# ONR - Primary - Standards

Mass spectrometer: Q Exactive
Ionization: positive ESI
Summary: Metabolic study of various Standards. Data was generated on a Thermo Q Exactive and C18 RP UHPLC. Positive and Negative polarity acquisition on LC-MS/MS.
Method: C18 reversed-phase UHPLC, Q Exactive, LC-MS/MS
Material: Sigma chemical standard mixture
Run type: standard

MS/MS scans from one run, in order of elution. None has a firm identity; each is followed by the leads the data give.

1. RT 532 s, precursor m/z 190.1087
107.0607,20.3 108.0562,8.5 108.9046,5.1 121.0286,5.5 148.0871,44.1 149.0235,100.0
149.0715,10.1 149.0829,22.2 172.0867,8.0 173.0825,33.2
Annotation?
Peaks explained: 173.0825 C9H9N4+, 148.0871 C8H10N3+. Ion C9H12N5+, likely [M+H]+ of C9H11N5; structure open.
Candidates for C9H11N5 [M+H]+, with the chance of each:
- 4,6,7-trimethylpteridin-2-amine, Cc1nc2nc(N)nc(C)c2nc1C 36%
- other 64%

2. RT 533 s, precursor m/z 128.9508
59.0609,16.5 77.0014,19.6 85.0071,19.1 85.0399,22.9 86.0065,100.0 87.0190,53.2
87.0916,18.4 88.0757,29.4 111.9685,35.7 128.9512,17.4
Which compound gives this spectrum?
Likely inorganic or metal-containing ion. This scan alone may not settle the call.

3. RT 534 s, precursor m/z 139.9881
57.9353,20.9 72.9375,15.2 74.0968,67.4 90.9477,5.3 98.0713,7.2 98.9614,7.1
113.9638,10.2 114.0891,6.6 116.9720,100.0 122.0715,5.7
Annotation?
Likely inorganic or metal-containing ion. This scan alone may not settle the call.

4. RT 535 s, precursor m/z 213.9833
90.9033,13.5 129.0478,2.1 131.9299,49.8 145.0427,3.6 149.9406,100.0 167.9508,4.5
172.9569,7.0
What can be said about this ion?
Likely inorganic or metal-containing ion.

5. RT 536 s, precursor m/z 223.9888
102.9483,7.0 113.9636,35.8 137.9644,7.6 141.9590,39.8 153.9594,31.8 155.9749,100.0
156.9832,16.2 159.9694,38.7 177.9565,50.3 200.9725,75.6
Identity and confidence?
Likely inorganic or metal-containing ion.

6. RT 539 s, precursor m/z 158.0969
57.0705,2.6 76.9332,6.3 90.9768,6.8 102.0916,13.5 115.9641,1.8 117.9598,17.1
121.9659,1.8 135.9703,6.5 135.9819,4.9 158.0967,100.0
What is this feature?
Likely inorganic or metal-containing ion. This scan alone may not settle the call.

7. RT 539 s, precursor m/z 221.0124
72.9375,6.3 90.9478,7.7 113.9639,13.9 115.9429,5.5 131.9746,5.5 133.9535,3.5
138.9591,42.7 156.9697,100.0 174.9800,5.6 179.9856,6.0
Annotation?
Likely inorganic or metal-containing ion.

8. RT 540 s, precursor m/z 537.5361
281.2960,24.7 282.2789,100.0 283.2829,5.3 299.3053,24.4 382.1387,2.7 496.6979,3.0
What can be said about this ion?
Main product ions: 282.2789 C18H36NO+, 281.2960 C18H37N2+. Tentatively N-[2-(hexadecanoylamino)ethyl]hexadecanamide, CCCCCCCCCCCCCCCC(=O)NCCNC(=O)CCCCCCCCCCCCCCC or a related isomer (C34H68N2O2, [M+H]+).
Candidates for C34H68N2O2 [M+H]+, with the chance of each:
- N-[2-(hexadecanoylamino)ethyl]hexadecanamide, CCCCCCCCCCCCCCCC(=O)NCCNC(=O)CCCCCCCCCCCCCCC 68%
- other 32%

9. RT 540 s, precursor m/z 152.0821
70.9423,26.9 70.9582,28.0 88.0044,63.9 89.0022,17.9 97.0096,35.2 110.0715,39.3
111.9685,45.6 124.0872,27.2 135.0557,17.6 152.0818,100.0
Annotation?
Fragment formulas: 124.0872 C6H10N3+, 110.0715 C5H8N3+. Ion formula probably C7H10N3O+.

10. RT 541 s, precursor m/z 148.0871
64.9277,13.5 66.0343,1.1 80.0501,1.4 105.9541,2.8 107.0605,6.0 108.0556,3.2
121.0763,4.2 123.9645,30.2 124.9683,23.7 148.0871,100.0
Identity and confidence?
Peaks explained: 121.0763 C7H9N2+, 107.0605 C6H7N2+. Ion C8H10N3+, likely [M+H]+ of C8H9N3; structure open.

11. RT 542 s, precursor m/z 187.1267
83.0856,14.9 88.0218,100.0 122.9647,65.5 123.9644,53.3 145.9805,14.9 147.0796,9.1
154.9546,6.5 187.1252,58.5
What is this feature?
Ion formula probably C9H19N2S+. This spectrum alone may not be enough to confirm it.

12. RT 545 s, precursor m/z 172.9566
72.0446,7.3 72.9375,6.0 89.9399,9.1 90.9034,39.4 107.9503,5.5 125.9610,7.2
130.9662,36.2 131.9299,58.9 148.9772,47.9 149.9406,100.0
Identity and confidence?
Likely inorganic or metal-containing ion.

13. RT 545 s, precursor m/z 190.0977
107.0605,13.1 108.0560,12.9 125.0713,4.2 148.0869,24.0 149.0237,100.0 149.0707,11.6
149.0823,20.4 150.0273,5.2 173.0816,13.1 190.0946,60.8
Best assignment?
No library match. Formula: undetermined. Neutral losses: C2H2O to 148.0869.

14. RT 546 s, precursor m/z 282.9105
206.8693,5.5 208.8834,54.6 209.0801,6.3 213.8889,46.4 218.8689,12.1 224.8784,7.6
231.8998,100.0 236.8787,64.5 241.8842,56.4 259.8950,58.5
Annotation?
Likely inorganic or metal-containing ion.

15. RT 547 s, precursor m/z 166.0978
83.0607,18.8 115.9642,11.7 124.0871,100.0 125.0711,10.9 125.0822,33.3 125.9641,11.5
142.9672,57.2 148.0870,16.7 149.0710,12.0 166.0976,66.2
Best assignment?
Ion C8H12N3O+, likely [M+H]+ of C8H11N3O; structure open.

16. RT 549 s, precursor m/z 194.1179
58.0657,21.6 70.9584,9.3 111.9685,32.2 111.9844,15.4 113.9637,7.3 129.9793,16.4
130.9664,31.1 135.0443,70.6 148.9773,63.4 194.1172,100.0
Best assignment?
Peaks explained: 135.0443 C8H7O2+, 58.0657 C3H8N+. Ion C11H16NO2+, likely [M]+ of C11H16NO2; structure open.

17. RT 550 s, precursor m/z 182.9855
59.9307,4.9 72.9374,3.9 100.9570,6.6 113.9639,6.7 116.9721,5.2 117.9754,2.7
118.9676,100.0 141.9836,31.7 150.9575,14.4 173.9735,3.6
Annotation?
Likely inorganic or metal-containing ion.

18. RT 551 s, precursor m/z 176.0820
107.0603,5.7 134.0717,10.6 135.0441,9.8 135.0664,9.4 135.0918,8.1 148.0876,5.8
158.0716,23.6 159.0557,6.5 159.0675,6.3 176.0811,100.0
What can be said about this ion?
Fragments: 159.0557 C9H7N2O+, 158.0716 C9H8N3+, 134.0717 C7H8N3+. Ion C9H10N3O+, likely [M+H]+ of C9H9N3O; structure open.
Candidates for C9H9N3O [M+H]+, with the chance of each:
- 9-methyl-1,5-dihydropyrido[2,3-b][1,4]diazepin-2-one, Cc1ccnc2c1NC(=O)C=CN2 14%
- 2-methyl-4-(1H-pyrrol-2-ylmethylidene)-1H-imidazol-5-one, CC1=NC(=Cc2ccc[nH]2)C(=O)N1 9%
- 2,4-dimethyl-8H-pyrido[2,3-d]pyrimidin-5-one, Cc1nc(C)c2c(=O)cc[nH]c2n1 7%
- other 70%

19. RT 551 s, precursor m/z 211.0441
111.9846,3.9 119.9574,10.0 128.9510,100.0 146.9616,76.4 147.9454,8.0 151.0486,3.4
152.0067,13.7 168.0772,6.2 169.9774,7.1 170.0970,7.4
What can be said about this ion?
Likely inorganic or metal-containing ion.

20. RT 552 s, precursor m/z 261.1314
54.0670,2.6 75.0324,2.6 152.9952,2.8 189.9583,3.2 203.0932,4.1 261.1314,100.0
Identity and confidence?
Ion formula probably C10H22NaO6+. This ion alone may not settle the call.

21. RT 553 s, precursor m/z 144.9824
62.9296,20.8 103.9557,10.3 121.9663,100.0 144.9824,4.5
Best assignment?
Likely inorganic or metal-containing ion.

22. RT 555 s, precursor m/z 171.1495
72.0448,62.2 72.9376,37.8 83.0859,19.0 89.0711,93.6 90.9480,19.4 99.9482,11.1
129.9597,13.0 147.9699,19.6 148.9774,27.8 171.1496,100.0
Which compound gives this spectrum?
Ion formula probably C9H19N2O+. This spectrum alone may not be enough to confirm it.
Candidates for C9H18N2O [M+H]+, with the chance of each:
- 3-Cyclohexyl-1,1-dimethylurea, CN(C)C(=O)NC1CCCCC1 37%
- other 63%

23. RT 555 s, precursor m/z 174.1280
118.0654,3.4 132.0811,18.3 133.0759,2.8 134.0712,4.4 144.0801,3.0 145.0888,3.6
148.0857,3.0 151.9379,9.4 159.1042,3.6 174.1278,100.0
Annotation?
Assigned ions: 132.0811 C9H10N+, 118.0654 C8H8N+. Tentatively 2,2,4-Trimethyl-1,2-dihydroquinoline, CC1=CC(C)(C)Nc2ccccc21 (C12H15N, [M+H]+).
Candidates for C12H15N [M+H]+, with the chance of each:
- 2,2,4-Trimethyl-1,2-dihydroquinoline, CC1=CC(C)(C)Nc2ccccc21 60%
- other 40%

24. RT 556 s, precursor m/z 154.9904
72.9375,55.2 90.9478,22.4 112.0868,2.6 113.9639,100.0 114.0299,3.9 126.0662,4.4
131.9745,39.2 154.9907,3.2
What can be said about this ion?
Likely inorganic or metal-containing ion.

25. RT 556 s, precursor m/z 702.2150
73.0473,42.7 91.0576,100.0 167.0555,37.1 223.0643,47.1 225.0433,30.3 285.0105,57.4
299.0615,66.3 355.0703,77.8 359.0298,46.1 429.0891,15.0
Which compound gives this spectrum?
Likely siloxane background ion.

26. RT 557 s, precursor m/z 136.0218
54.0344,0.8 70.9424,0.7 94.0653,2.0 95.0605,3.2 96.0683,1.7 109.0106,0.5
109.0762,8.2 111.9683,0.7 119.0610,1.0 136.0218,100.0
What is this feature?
Ion formula probably C7H6NS+.

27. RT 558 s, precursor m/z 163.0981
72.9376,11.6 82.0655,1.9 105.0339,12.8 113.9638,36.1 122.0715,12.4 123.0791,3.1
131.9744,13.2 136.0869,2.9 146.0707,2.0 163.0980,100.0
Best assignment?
Ion formula probably C8H11N4+. This spectrum alone may not be enough to confirm it.

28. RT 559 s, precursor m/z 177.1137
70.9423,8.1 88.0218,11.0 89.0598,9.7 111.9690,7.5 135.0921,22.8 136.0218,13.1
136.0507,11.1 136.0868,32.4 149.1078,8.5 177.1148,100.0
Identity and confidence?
Main product ions: 136.0868 C7H10N3+, 135.0921 C8H11N2+. Ion formula probably C9H13N4+.

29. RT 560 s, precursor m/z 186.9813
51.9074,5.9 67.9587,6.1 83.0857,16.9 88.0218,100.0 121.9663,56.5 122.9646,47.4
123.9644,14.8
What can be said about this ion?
Likely inorganic or metal-containing ion. This scan alone may not settle the call.

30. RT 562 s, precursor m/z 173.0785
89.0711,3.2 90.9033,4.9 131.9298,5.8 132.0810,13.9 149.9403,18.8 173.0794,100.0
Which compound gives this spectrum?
Likely inorganic or metal-containing ion. This scan alone may not settle the call.

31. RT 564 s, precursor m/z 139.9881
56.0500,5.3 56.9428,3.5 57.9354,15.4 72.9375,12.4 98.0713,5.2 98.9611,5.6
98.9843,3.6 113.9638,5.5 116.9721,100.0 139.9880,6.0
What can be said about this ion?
Likely inorganic or metal-containing ion.

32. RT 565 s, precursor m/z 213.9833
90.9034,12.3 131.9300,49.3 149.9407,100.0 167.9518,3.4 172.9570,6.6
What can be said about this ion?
Likely inorganic or metal-containing ion.

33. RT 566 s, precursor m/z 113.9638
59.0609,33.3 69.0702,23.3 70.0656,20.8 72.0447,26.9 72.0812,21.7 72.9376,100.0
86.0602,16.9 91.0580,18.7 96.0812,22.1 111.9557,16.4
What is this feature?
Reads as iron adduct ion (FeC2H4NO+).

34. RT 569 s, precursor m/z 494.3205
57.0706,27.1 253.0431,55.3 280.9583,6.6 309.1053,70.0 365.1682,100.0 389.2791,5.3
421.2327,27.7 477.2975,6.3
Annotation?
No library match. Tentative formulas, best first: C30H44N3OS+ 0.36; C24H45N3NaO6+ 0.10.
